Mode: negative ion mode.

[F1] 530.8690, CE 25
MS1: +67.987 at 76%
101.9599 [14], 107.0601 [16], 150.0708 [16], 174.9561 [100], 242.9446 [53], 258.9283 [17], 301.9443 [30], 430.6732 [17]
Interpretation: Reads as inorganic or metal-containing ion. Retention 6.6 min.

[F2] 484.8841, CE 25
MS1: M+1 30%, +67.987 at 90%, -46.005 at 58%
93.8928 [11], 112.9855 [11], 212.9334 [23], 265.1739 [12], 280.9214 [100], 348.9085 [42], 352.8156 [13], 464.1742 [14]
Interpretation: Reads as inorganic or metal-containing ion. Retention 6.6 min.

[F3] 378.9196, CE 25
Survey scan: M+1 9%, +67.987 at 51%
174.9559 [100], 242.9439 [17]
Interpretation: Reads as inorganic or metal-containing ion. Retention 6.6 min.

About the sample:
Organism: Homo sapiens
Instrument: ABI Sciex 6600 TripleTOF
Study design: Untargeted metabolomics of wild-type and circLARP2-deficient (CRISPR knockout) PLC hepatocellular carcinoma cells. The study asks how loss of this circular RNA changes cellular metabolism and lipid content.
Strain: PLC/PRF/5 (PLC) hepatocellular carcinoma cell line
Material: Cultured cells
Genotype: circLARP2 knockout
Sample: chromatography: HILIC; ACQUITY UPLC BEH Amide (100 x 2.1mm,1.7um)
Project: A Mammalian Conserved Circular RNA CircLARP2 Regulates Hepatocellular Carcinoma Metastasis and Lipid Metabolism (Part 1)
